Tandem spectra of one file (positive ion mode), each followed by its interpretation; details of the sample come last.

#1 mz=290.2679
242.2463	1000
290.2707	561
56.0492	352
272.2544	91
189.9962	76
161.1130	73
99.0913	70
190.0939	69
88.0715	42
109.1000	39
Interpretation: Tentative formulas, best first: C16H36NO3+, score 0.81. Top candidate: [M+H]+ of C16H35NO3. If C16H36NO3+: fragments: 242.2463 C15H32NO+, 56.0492 C3H6N+. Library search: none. It comes off at 73.7 min.

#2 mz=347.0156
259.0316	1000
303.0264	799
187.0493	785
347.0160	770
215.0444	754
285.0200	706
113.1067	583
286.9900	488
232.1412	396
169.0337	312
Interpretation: Losses from the precursor: CO2 to 303.0264. Tentatively O=C(O)c1cnn(-c2nc3cc(OC(F)(F)F)c(Cl)cc3[nH]2)c1 or a related isomer (C12H6ClF3N4O3, [M+H]+). A better scan would help confirm this. (p = 0.67). It comes off at 73.9 min.
Structure candidates for C12H6ClF3N4O3 [M+H]+, most likely first: O=C(O)c1cnn(-c2nc3cc(OC(F)(F)F)c(Cl)cc3[nH]2)c1: 32%; not listed: 68%

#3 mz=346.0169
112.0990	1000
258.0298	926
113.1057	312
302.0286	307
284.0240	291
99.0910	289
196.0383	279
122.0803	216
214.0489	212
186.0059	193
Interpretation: Losses from the precursor: CO2 to 302.0286. By mass alone: 122.0803 C4H12NO3+, 99.0910 C5H11N2+. Formula: undetermined. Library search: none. It comes off at 75.0 min.

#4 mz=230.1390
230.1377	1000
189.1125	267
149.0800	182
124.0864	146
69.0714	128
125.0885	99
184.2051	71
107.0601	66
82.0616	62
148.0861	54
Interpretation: By mass alone: 148.0861 C8H10N3+, 124.0864 C6H10N3+, 107.0601 C6H7N2+. Formula: undetermined. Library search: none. It comes off at 72.5 min.

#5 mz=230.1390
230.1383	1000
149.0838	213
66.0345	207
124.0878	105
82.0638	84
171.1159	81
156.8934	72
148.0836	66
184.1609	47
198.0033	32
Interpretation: Best ion formula, uncertain: C12H16N5+. A better scan would help confirm this. It comes off at 73.6 min.

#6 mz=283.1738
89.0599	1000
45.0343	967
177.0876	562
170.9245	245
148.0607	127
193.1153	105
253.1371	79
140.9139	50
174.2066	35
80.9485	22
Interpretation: [M+H]+ of C12H26O7; best candidate, uncertain: Hexaethylene glycol, OCCOCCOCCOCCOCCOCCO. This spectrum alone may not be enough to confirm it. (p = 0.65). It comes off at 73.7 min.
Structure candidates for C12H26O7 [M+H]+, most likely first: Hexaethylene glycol, OCCOCCOCCOCCOCCOCCO: 65%; not listed: 35%

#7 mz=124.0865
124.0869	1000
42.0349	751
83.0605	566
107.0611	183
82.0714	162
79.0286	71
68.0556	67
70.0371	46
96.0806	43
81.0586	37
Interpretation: Losses from the precursor: NH3 to 107.0611. Best ion formula, uncertain: C6H10N3+. This spectrum alone may not be enough to confirm it. It comes off at 74.6 min.

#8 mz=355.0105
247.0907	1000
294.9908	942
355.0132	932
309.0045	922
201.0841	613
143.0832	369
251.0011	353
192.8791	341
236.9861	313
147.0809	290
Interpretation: Losses from the precursor: CH2O2 to 309.0045, C2H4O2 to 294.9908. Formula: undetermined. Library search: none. It comes off at 74.5 min.

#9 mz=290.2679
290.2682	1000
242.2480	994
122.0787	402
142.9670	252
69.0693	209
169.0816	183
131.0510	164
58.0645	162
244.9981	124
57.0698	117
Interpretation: Main product ions: 242.2480 C15H32NO+, 69.0693 C5H9+, 58.0645 C3H8N+, 57.0698 C4H9+. C16H36NO3+; most likely C16H35NO3 as [M+H]+. No structure assigned. (p = 0.73). It comes off at 74.3 min.
Structure candidates for C16H32O3 [M+NH4]+, most likely first: hydroxyhexadecanoate, CCCCCCCCCCCCCCC(O)C(=O)O: 13%; 16-hydroxypalmitic acid, O=C(O)CCCCCCCCCCCCCCCO: 4%; not listed: 83%

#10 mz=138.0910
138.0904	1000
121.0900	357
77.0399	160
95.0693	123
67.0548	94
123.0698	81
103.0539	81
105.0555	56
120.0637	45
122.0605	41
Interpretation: Losses from the precursor: H2O + NH3 to 103.0539. Ion formula C8H12NO+; adduct and structure open. A better scan would help confirm this. It comes off at 74.0 min.

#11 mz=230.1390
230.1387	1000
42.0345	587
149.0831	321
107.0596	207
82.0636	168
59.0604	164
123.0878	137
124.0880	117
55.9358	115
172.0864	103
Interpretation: Best ion formula, uncertain: C12H16N5+. This spectrum alone may not be enough to confirm it. (p = 0.79). It comes off at 74.2 min.
Structure candidates for C12H15N5 [M+H]+, most likely first: Cc1cc(Nc2cc(C)nc(C)n2)nc(C)n1: 15%; Cc1cc(C)nc(Nc2nc(C)cc(C)n2)n1: 14%; not listed: 71%

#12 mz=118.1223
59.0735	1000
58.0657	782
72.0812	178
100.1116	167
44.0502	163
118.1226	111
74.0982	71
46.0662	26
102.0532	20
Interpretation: Losses from the precursor: H2O to 100.1116, C2H6O to 72.0812. Fragment formulas: 100.1116 C6H14N+, 72.0812 C4H10N+, 58.0657 C3H8N+, 44.0502 C2H6N+. Likely N,N-Diethylethanolamine, CCN(CC)CCO (C6H15NO, [M+H]+). Likely class: Organonitrogen compounds. (p = 0.80). It comes off at 74.0 min.
Structure candidates for C6H15NO [M+H]+, most likely first: N,N-Diethylethanolamine, CCN(CC)CCO: 80%; not listed: 20%

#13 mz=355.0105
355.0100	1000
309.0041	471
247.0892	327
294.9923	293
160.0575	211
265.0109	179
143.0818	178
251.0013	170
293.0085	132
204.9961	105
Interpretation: Losses from the precursor: CH2O2 to 309.0041. Formula: undetermined. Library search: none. It comes off at 72.9 min.

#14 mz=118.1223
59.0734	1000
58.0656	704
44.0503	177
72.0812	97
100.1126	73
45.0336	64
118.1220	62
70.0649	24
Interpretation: Fragment formulas: 58.0656 C3H8N+, 44.0503 C2H6N+. Likely N,N-Diethylethanolamine, CCN(CC)CCO (C6H15NO, [M+H]+). Likely class: Organonitrogen compounds. (p = 0.79). It comes off at 74.5 min.
Structure candidates for C6H15NO [M+H]+, most likely first: N,N-Diethylethanolamine, CCN(CC)CCO: 79%; not listed: 21%

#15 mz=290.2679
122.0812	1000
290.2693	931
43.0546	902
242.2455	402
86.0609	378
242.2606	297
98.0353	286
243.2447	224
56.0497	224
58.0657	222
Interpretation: Assigned ions: 122.0812 C4H12NO3+, 43.0546 C3H7+. Best ion formula, uncertain: C16H36NO3+. It comes off at 74.9 min.

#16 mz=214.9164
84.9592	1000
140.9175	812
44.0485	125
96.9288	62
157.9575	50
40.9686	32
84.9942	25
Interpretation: Reads as inorganic or metal-containing ion. (p = 0.80). It comes off at 73.9 min.

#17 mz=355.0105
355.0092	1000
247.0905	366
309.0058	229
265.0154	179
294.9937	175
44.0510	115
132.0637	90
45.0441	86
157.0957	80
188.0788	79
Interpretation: Losses from the precursor: CH2O2 to 309.0058. Formula: undetermined. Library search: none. It comes off at 74.0 min.

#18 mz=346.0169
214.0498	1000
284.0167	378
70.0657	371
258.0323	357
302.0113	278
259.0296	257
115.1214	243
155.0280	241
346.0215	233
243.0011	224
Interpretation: By mass alone: 70.0657 C4H8N+. Formula: undetermined. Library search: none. It comes off at 73.3 min.

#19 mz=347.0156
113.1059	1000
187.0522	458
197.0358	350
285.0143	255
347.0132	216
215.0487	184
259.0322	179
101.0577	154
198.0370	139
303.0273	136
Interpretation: Losses from the precursor: CO2 to 303.0273. Formula: undetermined. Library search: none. It comes off at 75.0 min.

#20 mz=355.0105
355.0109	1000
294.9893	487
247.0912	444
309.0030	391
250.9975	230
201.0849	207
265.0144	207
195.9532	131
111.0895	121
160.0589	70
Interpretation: Losses from the precursor: C2H4O2 to 294.9893. Formula: undetermined. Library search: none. It comes off at 73.5 min.

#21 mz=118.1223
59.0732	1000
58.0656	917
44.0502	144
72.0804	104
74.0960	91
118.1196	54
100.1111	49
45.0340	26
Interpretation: Losses from the precursor: C2H6O to 72.0804. Likely N,N-Diethylethanolamine, CCN(CC)CCO (C6H15NO, [M+H]+). Likely class: Organonitrogen compounds. (p = 0.80). It comes off at 72.7 min.
Structure candidates for C6H15NO [M+H]+, most likely first: N,N-Diethylethanolamine, CCN(CC)CCO: 80%; not listed: 20%

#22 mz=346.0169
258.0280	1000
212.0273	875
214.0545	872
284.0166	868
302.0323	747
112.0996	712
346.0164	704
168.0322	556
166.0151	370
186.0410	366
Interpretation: Formula: undetermined. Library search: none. It comes off at 73.9 min.

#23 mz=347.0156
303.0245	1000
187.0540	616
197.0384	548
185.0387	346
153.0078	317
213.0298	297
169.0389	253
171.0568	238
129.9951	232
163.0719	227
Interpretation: Tentative formulas, best first: C15H11N2O4S2+, score 0.21. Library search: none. It comes off at 73.2 min.

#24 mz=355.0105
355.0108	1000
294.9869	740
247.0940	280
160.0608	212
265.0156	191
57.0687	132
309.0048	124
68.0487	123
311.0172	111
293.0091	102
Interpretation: Losses from the precursor: CH2O2 to 309.0048. Fragments: 309.0048 C14H8ClF2N2S+, 68.0487 C4H6N+. Best ion formula, uncertain: C15H10ClF2N2O2S+. (p = 0.57). It comes off at 75.1 min.

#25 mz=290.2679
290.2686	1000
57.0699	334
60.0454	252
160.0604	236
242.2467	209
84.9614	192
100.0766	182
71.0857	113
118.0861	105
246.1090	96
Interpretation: Fragments: 242.2467 C15H32NO+, 118.0861 C5H12NO2+, 71.0857 C5H11+, 57.0699 C4H9+. Best ion formula, uncertain: C16H36NO3+. It comes off at 72.5 min.

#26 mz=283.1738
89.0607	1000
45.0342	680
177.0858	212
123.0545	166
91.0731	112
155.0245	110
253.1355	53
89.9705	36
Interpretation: Best ion formula, uncertain: C12H27O7+. This spectrum alone may not be enough to confirm it. It comes off at 74.9 min.

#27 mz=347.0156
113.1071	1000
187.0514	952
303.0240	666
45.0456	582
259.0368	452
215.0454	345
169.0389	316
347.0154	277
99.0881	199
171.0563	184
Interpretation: By mass alone: 113.1071 C6H13N2+. Formula: undetermined. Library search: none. It comes off at 72.6 min.

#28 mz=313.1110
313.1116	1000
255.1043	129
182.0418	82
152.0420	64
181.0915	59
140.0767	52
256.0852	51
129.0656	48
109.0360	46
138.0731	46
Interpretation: By mass alone: 129.0656 C5H9N2O2+. Formula: undetermined. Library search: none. It comes off at 72.6 min.

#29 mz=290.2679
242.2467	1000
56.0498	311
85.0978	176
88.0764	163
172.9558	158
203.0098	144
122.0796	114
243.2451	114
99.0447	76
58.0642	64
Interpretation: Best ion formula, uncertain: C16H36NO3+. A better scan would help confirm this. (p = 0.75). It comes off at 73.1 min.

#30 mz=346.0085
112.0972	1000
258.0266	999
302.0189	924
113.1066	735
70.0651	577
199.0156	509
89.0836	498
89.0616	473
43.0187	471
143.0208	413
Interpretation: Losses from the precursor: CO2 to 302.0189. By mass alone: 113.1066 C6H13N2+, 70.0651 C4H8N+, 43.0187 C2H3O+. Formula: undetermined. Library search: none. It comes off at 72.9 min.

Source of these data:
Species: Homo sapiens
Acquired on: 6545 Q-TOF LC/MS
Study design: The study tests how chromatographic conditions affect compound identification in untargeted metabolomics of human samples. HILIC and reversed-phase LC were compared while varying injection volume, sample dilution, gradient length and iterative acquisition.
Data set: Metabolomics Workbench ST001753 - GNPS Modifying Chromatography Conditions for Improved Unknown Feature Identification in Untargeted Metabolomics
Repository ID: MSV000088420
